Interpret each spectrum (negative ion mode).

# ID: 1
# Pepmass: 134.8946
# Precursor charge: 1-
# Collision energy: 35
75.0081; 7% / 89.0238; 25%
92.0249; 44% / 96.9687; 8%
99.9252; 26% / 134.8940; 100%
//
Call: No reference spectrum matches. No confident formula. RT 3.2 min.

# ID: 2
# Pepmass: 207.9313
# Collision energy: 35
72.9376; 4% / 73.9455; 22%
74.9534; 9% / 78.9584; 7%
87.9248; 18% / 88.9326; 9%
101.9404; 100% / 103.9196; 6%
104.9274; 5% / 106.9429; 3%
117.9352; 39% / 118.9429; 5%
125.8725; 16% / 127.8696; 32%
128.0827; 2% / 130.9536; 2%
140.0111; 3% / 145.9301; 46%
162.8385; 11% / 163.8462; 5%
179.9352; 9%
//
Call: Likely inorganic or metal-containing ion. RT 3.2 min.

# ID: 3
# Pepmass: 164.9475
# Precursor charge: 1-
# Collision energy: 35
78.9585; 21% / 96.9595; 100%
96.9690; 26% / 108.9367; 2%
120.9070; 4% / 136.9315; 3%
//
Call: Likely inorganic or metal-containing ion. The spectrum may be mixed. RT 3.2 min.

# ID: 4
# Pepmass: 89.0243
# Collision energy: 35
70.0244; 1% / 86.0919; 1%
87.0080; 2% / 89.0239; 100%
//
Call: Likely formula C3H6O3 ([M-H]-, ion C3H5O3-). RT 3.1 min.

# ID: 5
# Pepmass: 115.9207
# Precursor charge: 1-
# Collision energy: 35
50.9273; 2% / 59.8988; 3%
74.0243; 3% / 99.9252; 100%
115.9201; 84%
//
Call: Likely inorganic or metal-containing ion. RT 3.2 min.

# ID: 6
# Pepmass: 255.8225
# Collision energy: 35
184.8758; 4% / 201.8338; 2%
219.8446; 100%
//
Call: Likely inorganic or metal-containing ion. RT 3.1 min.

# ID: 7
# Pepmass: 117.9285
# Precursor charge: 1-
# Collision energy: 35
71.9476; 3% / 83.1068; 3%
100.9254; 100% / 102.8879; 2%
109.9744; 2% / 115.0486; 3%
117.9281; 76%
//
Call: Likely inorganic or metal-containing ion. This scan alone may not settle the call. RT 3.2 min.

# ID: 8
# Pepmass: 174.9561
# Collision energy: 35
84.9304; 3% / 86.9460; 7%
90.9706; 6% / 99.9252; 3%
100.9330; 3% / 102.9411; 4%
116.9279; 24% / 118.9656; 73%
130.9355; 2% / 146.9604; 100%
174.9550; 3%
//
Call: Probably not a sample metabolite as such: calcium adduct ion, CaC3H3O6-. RT 3.2 min.

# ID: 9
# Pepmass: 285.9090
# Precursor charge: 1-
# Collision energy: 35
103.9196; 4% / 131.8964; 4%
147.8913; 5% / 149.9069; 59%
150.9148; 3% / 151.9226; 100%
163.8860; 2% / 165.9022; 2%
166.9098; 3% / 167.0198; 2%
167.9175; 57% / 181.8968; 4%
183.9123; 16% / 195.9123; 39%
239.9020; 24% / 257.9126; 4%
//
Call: Likely inorganic or metal-containing ion. RT 3.1 min.

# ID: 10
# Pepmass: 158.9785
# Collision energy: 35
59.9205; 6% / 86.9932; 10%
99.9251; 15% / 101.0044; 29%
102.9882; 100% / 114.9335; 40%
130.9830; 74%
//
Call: Probably not a sample metabolite as such: magnesium adduct ion, MgC3H3O6-. This scan alone may not settle the call. RT 3.2 min.

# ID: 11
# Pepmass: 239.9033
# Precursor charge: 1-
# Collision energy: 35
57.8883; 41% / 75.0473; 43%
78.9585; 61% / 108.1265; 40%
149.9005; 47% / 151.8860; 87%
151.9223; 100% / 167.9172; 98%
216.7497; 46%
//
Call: Likely inorganic or metal-containing ion. RT 3.2 min.

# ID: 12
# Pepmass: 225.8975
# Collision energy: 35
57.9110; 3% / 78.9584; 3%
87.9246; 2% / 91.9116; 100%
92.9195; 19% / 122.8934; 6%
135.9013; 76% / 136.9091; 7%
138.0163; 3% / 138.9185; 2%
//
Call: Likely inorganic or metal-containing ion. RT 3.2 min.

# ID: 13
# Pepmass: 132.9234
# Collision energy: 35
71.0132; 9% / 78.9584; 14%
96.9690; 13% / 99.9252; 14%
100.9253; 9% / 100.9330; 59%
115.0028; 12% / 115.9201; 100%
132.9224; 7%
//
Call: Likely inorganic or metal-containing ion. The spectrum may be mixed. RT 3.2 min.

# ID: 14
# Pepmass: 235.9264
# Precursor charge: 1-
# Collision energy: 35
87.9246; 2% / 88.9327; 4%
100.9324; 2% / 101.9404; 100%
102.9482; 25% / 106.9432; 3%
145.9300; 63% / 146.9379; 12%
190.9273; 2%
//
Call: Likely inorganic or metal-containing ion. RT 3.2 min.

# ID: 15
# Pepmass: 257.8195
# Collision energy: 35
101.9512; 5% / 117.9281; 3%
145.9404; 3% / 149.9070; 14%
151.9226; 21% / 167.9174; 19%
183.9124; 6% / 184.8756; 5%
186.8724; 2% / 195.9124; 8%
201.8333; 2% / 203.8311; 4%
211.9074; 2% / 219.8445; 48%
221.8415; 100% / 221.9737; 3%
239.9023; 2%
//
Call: Likely inorganic or metal-containing ion. RT 3.1 min.

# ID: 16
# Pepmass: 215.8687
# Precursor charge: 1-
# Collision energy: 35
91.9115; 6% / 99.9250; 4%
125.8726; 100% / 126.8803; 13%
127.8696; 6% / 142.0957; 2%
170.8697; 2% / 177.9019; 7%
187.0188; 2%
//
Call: Likely inorganic or metal-containing ion. RT 3.2 min.

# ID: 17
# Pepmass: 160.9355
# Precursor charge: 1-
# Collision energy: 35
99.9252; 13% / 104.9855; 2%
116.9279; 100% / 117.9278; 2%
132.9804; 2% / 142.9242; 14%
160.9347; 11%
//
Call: Likely inorganic or metal-containing ion. RT 3.2 min.

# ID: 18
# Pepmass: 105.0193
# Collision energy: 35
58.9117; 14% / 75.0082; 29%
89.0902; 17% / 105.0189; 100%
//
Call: Likely formula C3H6O4 ([M-H]-, ion C3H5O4-). RT 3.2 min.

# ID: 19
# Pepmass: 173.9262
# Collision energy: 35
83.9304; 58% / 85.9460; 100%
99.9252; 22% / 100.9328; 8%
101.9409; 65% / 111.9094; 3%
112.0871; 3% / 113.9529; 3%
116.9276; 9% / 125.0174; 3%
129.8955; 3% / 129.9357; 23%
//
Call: Likely inorganic or metal-containing ion. RT 3.2 min.

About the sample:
Species: Homo sapiens
Mass spectrometer: Thermo Fusion Tribrid Orbitrap
Treatment: after FMT-AID
Clinical group: ulcerative colitis
Material: colon biopsy
Sample metadata: sample source: Biopsy; factor: Post-FMT; chromatography: Reversed phase; ACQUITY UPLC CSH C18 (100 x 1 mm, 1.7 um)
Data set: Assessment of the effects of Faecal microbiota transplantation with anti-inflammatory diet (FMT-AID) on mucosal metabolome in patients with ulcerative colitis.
